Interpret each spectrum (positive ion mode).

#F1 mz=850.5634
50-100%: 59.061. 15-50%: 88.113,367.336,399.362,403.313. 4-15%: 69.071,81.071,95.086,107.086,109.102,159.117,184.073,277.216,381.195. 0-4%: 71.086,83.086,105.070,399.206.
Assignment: Fragments with one fitting formula: 159.117 C12H15+, 109.102 C8H13+, 95.086 C7H11+, 88.113 C5H14N+, 81.071 C6H9+, 59.061 C2H7N2+. tR 697 s.

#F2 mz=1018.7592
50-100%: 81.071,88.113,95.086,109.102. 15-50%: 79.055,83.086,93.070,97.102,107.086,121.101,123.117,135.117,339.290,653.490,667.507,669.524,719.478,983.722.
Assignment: Mass differences fit H2O + NH3 to 983.722. Fragments with one fitting formula: 135.117 C10H15+, 123.117 C9H15+, 121.101 C9H13+, 109.102 C8H13+, 107.086 C8H11+, 97.102 C7H13+, 95.086 C7H11+, 93.070 C7H9+, 88.113 C5H14N+, 83.086 C6H11+, 81.071 C6H9+, 79.055 C6H7+. tR 696 s.

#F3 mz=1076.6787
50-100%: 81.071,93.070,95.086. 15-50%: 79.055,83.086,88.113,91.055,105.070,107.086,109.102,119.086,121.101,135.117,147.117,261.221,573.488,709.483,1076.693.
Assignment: Fragments with one fitting formula: 147.117 C11H15+, 135.117 C10H15+, 121.101 C9H13+, 119.086 C9H11+, 109.102 C8H13+, 107.086 C8H11+, 105.070 C8H9+, 95.086 C7H11+, 93.070 C7H9+, 91.055 C7H7+, 88.113 C5H14N+, 83.086 C6H11+, 81.071 C6H9+, 79.055 C6H7+. Commonly read as 91.055 (benzyl or tropylium), though other structures fit. tR 701 s.

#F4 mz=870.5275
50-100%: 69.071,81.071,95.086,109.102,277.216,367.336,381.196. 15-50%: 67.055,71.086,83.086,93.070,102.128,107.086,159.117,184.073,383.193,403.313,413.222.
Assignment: Fragments with one fitting formula: 159.117 C12H15+, 109.102 C8H13+, 107.086 C8H11+, 102.128 C6H16N+, 95.086 C7H11+, 93.070 C7H9+, 83.086 C6H11+, 81.071 C6H9+, 71.086 C5H11+, 69.071 C5H9+, 67.055 C5H7+. tR 697 s.

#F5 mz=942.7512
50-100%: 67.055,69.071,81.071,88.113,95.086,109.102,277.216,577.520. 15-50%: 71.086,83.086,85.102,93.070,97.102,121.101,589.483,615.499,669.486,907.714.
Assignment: Mass differences fit H2O + NH3 to 907.714. Fragments with one fitting formula: 121.101 C9H13+, 109.102 C8H13+, 97.102 C7H13+, 95.086 C7H11+, 93.070 C7H9+, 88.113 C5H14N+, 85.102 C6H13+, 83.086 C6H11+, 81.071 C6H9+, 71.086 C5H11+, 69.071 C5H9+, 67.055 C5H7+. tR 699 s.

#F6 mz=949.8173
50-100%: 67.055 [C5H7+],69.071 [C5H9+],81.071 [C6H9+],93.070 [C7H9+],95.086 [C7H11+],109.102 [C8H13+]. 15-50%: 79.055 [C6H7+],83.086 [C6H11+],91.055 [C7H7+],97.102 [C7H13+],121.101 [C9H13+],135.117 [C10H15+],280.263 [C18H34NO+],358.250 [C23H34O3+•],575.504,601.518,652.478 [C37H66NO8+],694.516.
Assignment: Ion formula probably C57H109N2O8+. Another ion of the same compound would help confirm this. tR 700 s.

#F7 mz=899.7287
50-100%: 67.055 [C5H7+],81.071 [C6H9+],95.086 [C7H11+],109.102 [C8H13+]. 15-50%: 69.071 [C5H9+],71.086 [C5H11+],79.055 [C6H7+],83.086 [C6H11+],85.102 [C6H13+],93.070 [C7H9+],97.102 [C7H13+],121.101 [C9H13+],285.242 [C17H33O3+],547.473,549.487,601.457,653.490,899.731 [C54H100NaO8+ (precursor)].
Assignment: Ion formula probably C54H100NaO8+. tR 701 s.

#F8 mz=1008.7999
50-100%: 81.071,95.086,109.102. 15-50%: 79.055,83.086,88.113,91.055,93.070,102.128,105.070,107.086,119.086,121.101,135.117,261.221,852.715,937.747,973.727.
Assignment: Fragments with one fitting formula: 135.117 C10H15+, 121.101 C9H13+, 119.086 C9H11+, 109.102 C8H13+, 107.086 C8H11+, 105.070 C8H9+, 102.128 C6H16N+, 95.086 C7H11+, 93.070 C7H9+, 91.055 C7H7+, 88.113 C5H14N+, 83.086 C6H11+, 81.071 C6H9+, 79.055 C6H7+. Commonly read as 91.055 (benzyl or tropylium), though other structures fit. tR 698 s.

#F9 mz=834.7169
50-100%: 67.055 [C5H7+],81.071 [C6H9+],88.113,95.086 [C7H11+],109.102 [C8H13+],519.441 [C33H59O4+]. 15-50%: 69.071 [C5H9+],71.086 [C5H11+],79.055 [C6H7+],83.086 [C6H11+],85.102 [C6H13+],93.070 [C7H9+],97.102 [C7H13+],102.128,121.101 [C9H13+],521.456 [C33H61O4+],537.451 [C33H61O5+],617.513 [C39H69O5+].
Assignment: Ion formula probably C51H96NO7+. Likely class: Glycerolipids. A better scan would help confirm this. tR 697 s.

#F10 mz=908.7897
50-100%: 67.055 [C5H7+],81.071 [C6H9+],95.086 [C7H11+],109.102 [C8H13+],593.514 [C37H69O5+],617.514. 15-50%: 69.071 [C5H9+],71.086 [C5H11+],79.055 [C6H7+],83.086 [C6H11+],85.102 [C6H13+],93.070 [C7H9+],97.102 [C7H13+],107.086 [C8H11+],121.101 [C9H13+],123.117 [C9H15+],575.503 [C37H67O4+],635.525 [C39H71O6+].
Assignment: Ion formula probably C55H106NO8+. tR 700 s.

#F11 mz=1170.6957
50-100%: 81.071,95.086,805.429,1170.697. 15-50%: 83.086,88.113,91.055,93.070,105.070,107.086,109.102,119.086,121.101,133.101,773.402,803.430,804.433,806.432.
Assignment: Fragments with one fitting formula: 133.101 C10H13+, 121.101 C9H13+, 119.086 C9H11+, 109.102 C8H13+, 107.086 C8H11+, 105.070 C8H9+, 95.086 C7H11+, 93.070 C7H9+, 91.055 C7H7+, 88.113 C5H14N+, 83.086 C6H11+, 81.071 C6H9+. Commonly read as 91.055 (benzyl or tropylium), though other structures fit. tR 697 s.

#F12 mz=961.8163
50-100%: 67.055 [C5H7+],81.070 [C6H9+],93.070 [C7H9+],95.086 [C7H11+],109.102 [C8H13+],399.362. 15-50%: 69.071 [C5H9+],79.055 [C6H7+],83.086 [C6H11+],88.113 [C5H14N+],91.055 [C7H7+],97.102 [C7H13+],105.070 [C8H9+],107.086 [C8H11+],133.102 [C10H13+],367.336 [C27H43+],400.366,925.737.
Assignment: Ion formula probably C58H109N2O8+. Another ion of the same compound would help confirm this. tR 700 s.

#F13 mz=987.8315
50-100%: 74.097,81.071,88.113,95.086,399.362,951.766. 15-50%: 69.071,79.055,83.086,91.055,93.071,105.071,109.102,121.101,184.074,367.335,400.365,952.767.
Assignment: Fragments with one fitting formula: 121.101 C9H13+, 109.102 C8H13+, 105.071 C8H9+, 95.086 C7H11+, 93.071 C7H9+, 91.055 C7H7+, 88.113 C5H14N+, 83.086 C6H11+, 81.071 C6H9+, 79.055 C6H7+, 74.097 C4H12N+, 69.071 C5H9+. Commonly read as 91.055 (benzyl or tropylium), though other structures fit. tR 703 s.

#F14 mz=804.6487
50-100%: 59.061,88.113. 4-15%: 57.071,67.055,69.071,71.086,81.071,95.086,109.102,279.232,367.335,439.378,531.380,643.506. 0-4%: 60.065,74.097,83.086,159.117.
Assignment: Fragments with one fitting formula: 109.102 C8H13+, 95.086 C7H11+, 88.113 C5H14N+, 81.071 C6H9+, 71.086 C5H11+, 67.055 C5H7+, 59.061 C2H7N2+, 57.071 C4H9+. tR 696 s.

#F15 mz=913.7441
50-100%: 913.747 [C55H102NaO8+ (precursor)]. 15-50%: 81.071 [C6H9+],615.497,657.506 [C39H70NaO6+]. 4-15%: 67.055 [C5H7+],69.071 [C5H9+],71.086 [C5H11+],79.055 [C6H7+],83.086 [C6H11+],93.070 [C7H9+],95.086 [C7H11+],105.070 [C8H9+],107.086 [C8H11+],109.102 [C8H13+],121.102 [C9H13+],321.240 [C18H34NaO3+],337.236,616.500.
Assignment: Ion formula probably C55H102NaO8+. Another ion of the same compound would help confirm this. tR 701 s.

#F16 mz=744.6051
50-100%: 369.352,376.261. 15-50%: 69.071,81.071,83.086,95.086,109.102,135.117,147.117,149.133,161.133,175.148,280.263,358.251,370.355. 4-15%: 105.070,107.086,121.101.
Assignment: Fragments with one fitting formula: 161.133 C12H17+, 149.133 C11H17+, 147.117 C11H15+, 135.117 C10H15+, 121.101 C9H13+, 109.102 C8H13+, 107.086 C8H11+, 105.070 C8H9+, 95.086 C7H11+, 83.086 C6H11+, 81.071 C6H9+, 69.071 C5H9+. tR 702 s.

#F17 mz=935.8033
50-100%: 67.055 [C5H7+],81.071 [C6H9+],95.086 [C7H11+],619.530. 15-50%: 69.071 [C5H9+],71.086 [C5H11+],79.055 [C6H7+],83.086 [C6H11+],91.055 [C7H7+],93.070 [C7H9+],97.102 [C7H13+],107.086 [C8H11+],109.102 [C8H13+],119.086 [C9H11+],121.101 [C9H13+],123.117 [C9H15+],601.521,620.531 [C38H70NO5+].
Assignment: Ion formula probably C56H107N2O8+. Another ion of the same compound would help confirm this. tR 700 s.

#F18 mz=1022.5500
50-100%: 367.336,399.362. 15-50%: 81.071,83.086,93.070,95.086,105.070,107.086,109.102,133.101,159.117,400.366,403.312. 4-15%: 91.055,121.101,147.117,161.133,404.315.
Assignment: Fragments with one fitting formula: 161.133 C12H17+, 159.117 C12H15+, 147.117 C11H15+, 133.101 C10H13+, 121.101 C9H13+, 109.102 C8H13+, 107.086 C8H11+, 105.070 C8H9+, 95.086 C7H11+, 93.070 C7H9+, 91.055 C7H7+, 83.086 C6H11+, 81.071 C6H9+. tR 701 s.

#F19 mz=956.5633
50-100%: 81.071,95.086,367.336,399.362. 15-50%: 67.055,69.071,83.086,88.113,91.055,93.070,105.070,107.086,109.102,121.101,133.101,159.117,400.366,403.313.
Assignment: Fragments with one fitting formula: 159.117 C12H15+, 133.101 C10H13+, 121.101 C9H13+, 109.102 C8H13+, 107.086 C8H11+, 105.070 C8H9+, 95.086 C7H11+, 93.070 C7H9+, 91.055 C7H7+, 88.113 C5H14N+, 83.086 C6H11+, 81.071 C6H9+, 69.071 C5H9+, 67.055 C5H7+. Commonly read as 91.055 (benzyl or tropylium), though other structures fit. tR 700 s.

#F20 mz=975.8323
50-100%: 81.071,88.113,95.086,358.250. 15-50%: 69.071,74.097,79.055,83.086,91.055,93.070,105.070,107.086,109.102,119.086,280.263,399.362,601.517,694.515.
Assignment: Fragments with one fitting formula: 119.086 C9H11+, 109.102 C8H13+, 107.086 C8H11+, 105.070 C8H9+, 95.086 C7H11+, 93.070 C7H9+, 91.055 C7H7+, 88.113 C5H14N+, 83.086 C6H11+, 81.071 C6H9+, 79.055 C6H7+, 74.097 C4H12N+, 69.071 C5H9+. Commonly read as 91.055 (benzyl or tropylium), though other structures fit. tR 701 s.

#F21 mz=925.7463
50-100%: 925.746 [C56H102NaO8+ (precursor)]. 15-50%: 67.055 [C5H7+],81.071 [C6H9+],95.086 [C7H11+],351.250 [C19H36NaO4+],669.504 [C40H70NaO6+]. 4-15%: 69.071 [C5H9+],71.086 [C5H11+],79.055 [C6H7+],83.086 [C6H11+],93.070 [C7H9+],97.102 [C7H13+],107.086 [C8H11+],109.102 [C8H13+],121.101 [C9H13+],135.117 [C10H15+],575.503,645.508.
Assignment: Ion formula probably C56H102NaO8+. tR 700 s.

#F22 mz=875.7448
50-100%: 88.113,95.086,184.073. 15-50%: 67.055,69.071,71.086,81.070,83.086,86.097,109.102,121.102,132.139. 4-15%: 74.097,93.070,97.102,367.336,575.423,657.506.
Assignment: Fragments with one fitting formula: 132.139 C7H18NO+, 121.102 C9H13+, 109.102 C8H13+, 97.102 C7H13+, 95.086 C7H11+, 93.070 C7H9+, 88.113 C5H14N+, 86.097 C5H12N+, 83.086 C6H11+, 81.070 C6H9+, 74.097 C4H12N+, 71.086 C5H11+, 69.071 C5H9+, 67.055 C5H7+. tR 698 s.

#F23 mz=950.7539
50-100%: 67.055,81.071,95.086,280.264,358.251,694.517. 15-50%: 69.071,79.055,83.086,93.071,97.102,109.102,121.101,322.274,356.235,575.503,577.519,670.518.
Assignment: Fragments with one fitting formula: 121.101 C9H13+, 109.102 C8H13+, 97.102 C7H13+, 95.086 C7H11+, 93.071 C7H9+, 83.086 C6H11+, 81.071 C6H9+, 79.055 C6H7+, 69.071 C5H9+, 67.055 C5H7+. tR 702 s.

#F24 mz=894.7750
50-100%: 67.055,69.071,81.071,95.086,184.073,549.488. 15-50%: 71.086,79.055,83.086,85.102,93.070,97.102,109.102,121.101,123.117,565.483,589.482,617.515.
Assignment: Fragments with one fitting formula: 123.117 C9H15+, 121.101 C9H13+, 109.102 C8H13+, 97.102 C7H13+, 95.086 C7H11+, 93.070 C7H9+, 85.102 C6H13+, 83.086 C6H11+, 81.071 C6H9+, 79.055 C6H7+, 71.086 C5H11+, 69.071 C5H9+, 67.055 C5H7+. tR 698 s.

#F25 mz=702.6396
50-100%: 367.336 [C27H43+],369.351 [C27H45+],385.346 [C27H45O+]. 15-50%: 69.071 [C5H9+],81.071 [C6H9+],83.086 [C6H11+],95.086 [C7H11+],105.071 [C8H9+],107.086 [C8H11+],109.102 [C8H13+],135.117 [C10H15+],147.117 [C11H15+],159.117 [C12H15+],161.133 [C12H17+],173.133 [C13H17+],368.338,370.354,386.349.
Assignment: Likely formula C45H80O4 ([M+NH4]+, ion C45H84NO4+). tR 699 s.
Structure candidates for C45H80O4 [M+NH4]+, most likely first: CCCCCCCCCCCCCCCCC(O)C(=O)OC1CC(O)CC2=CCC3C4CCC(C(C)CCCC(C)C)C4(C)CCC3C21C: 0.07; CCCCCCCCC(O)C(O)CCCCCCCC(=O)OC1CCC2(C)C(=CCC3C2CCC2(C)C(C(C)CCCC(C)C)CCC32)C1: 0.04; CCCCCCCCC=CCCCCCCCC(=O)OC1CCC2(C)C3CCC4(C)C(C(C)CCCC(C)C)CCC4C3CCC2(OO)C1 (in silico): 0.03; none of these: 0.86

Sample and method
Species: Homo sapiens
Material: plasma
Extract: chloroform/methanol (2:1)
Study: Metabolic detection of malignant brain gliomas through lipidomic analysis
